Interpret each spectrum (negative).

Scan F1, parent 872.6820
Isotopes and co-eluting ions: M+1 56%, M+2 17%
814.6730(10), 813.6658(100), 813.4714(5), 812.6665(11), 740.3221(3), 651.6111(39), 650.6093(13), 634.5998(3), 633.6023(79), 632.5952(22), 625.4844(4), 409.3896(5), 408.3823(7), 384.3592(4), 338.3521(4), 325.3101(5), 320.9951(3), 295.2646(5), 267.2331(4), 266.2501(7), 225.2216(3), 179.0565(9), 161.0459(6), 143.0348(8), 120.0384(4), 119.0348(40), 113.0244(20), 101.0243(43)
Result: Best ion formula, uncertain: C49H94NO11-. Retention 1030 s. Energy setting: 30.

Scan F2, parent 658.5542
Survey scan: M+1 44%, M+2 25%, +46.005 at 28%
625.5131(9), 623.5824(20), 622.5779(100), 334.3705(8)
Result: Reads as inorganic or metal-containing ion. Retention 1030 s. Energy setting: 30.

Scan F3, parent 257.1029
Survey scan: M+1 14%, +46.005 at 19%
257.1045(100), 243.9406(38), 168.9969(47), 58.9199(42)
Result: The ion is C12H17O6-. A better scan would help confirm this. Retention 1030 s. Energy setting: 30.

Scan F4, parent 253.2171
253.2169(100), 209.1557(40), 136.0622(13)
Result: The ion is C16H29O2-. A better scan would help confirm this. The spectrum may be mixed. Retention 1030 s. Energy setting: 30.

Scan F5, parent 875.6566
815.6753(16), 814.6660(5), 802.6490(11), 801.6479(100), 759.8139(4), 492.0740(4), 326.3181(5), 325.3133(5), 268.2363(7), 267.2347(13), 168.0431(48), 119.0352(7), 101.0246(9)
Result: Best ion formula, uncertain: C48H93NO10P-. What was isolated is the M+1 isotope of that ion. The spectrum may be mixed. Retention 1030 s. Energy setting: 30.

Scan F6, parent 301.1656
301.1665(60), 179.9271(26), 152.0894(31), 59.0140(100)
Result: Best ion formula, uncertain: C15H25O6-. The spectrum may be mixed. Retention 1030 s. Energy setting: 30.
Assigned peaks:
- 59.0140: C2H3O2-
- 301.1665: C15H25O6- (precursor)

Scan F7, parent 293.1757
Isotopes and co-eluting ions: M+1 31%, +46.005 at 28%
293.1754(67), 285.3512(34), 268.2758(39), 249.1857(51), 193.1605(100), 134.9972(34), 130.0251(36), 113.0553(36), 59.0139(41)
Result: Likely formula C17H26O4 ([M-H]-, ion C17H25O4-). Retention 1030 s. Energy setting: 30.
Assigned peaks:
- 59.0139: C2H3O2-
- 193.1605: C13H21O-
- 249.1857: C16H25O2- (CO2 lost)
- 293.1754: C17H25O4- (precursor)

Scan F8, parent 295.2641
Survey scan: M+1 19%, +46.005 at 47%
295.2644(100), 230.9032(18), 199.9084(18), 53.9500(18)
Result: The ion is C19H35O2-. May be an in-source fragment. Retention 1031 s. Energy setting: 30.

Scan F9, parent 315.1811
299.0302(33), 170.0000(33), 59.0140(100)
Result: Best ion formula, uncertain: C16H27O6-. The spectrum may be mixed. Retention 1031 s. Energy setting: 30.
Assigned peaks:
- 59.0140: C2H3O2-

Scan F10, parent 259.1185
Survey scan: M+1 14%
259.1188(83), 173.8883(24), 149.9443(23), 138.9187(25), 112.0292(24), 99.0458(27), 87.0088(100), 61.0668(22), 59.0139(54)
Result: Best ion formula, uncertain: C12H19O6-. A better scan would help confirm this. Retention 1031 s. Energy setting: 30.
Assigned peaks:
- 59.0139: C2H3O2-
- 61.0668: C3H9O-
- 87.0088: C3H3O3-
- 99.0458: C5H7O2-
- 259.1188: C12H19O6- (precursor)
Possible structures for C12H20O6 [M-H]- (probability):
- 8-[(2S,4S)-2,4-dihydroxy-3-oxooxolan-2-yl]octanoic acid, O=C(O)CCCCCCCC1(O)OCC(O)C1=O, p=14%
- none of these, p=86%

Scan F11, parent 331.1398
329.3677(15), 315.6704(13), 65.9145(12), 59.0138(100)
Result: Best ion formula, uncertain: C15H23O8-. The spectrum may be mixed. Retention 1031 s. Energy setting: 30.
Assigned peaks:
- 59.0138: C2H3O2-

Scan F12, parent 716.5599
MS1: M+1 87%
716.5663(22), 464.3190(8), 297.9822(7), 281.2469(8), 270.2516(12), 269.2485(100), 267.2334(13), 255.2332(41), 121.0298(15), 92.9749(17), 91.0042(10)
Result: Likely the lipid PE O-35:1 (C40H80NO7P, [M-H]-). Retention 1032 s. Energy setting: 30.
Assigned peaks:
- 91.0042: C2H3O4-
- 92.9749: CH2O3P-
- 121.0298: C7H5O2-
- 255.2332: C16H31O2-
- 267.2334: C17H31O2-
- 269.2485: C17H33O2-
- 716.5663: C40H79NO7P- (precursor)

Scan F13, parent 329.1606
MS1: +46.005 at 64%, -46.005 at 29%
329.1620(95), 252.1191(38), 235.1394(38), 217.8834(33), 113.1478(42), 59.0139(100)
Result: Best ion formula, uncertain: C16H25O7-. A better scan would help confirm this. Retention 1032 s. Energy setting: 30.

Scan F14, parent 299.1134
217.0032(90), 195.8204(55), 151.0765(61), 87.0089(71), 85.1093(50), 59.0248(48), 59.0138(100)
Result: Best ion formula, uncertain: C14H19O7-. The spectrum may be mixed. Retention 1032 s. Energy setting: 30.

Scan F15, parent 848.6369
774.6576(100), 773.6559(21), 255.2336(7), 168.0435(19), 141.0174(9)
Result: Best ion formula, uncertain: C46H91NO10P-. The spectrum may be mixed. Retention 1032 s. Energy setting: 30.

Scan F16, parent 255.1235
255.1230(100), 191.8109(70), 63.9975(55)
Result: The ion is C13H19O5-. A better scan would help confirm this. The spectrum may be mixed. Retention 1032 s. Energy setting: 30.

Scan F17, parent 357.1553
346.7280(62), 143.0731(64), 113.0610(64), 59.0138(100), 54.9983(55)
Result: The ion is C17H25O8-. A better scan would help confirm this. Much of the strong signal is not assigned to this ion. The spectrum may be mixed. Retention 1032 s. Energy setting: 30.

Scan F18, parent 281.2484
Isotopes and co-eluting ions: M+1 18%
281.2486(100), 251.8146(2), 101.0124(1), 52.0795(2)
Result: Best ion formula, uncertain: C18H33O2-. A better scan would help confirm this. Retention 1033 s. Energy setting: 30.

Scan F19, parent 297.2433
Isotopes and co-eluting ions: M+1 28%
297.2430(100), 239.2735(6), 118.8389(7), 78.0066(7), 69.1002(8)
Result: Best ion formula, uncertain: C18H33O3-. A better scan would help confirm this. Retention 1033 s. Energy setting: 30.

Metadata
Mass spectrometer: Thermo Orbitrap ID-X Tribrid
Run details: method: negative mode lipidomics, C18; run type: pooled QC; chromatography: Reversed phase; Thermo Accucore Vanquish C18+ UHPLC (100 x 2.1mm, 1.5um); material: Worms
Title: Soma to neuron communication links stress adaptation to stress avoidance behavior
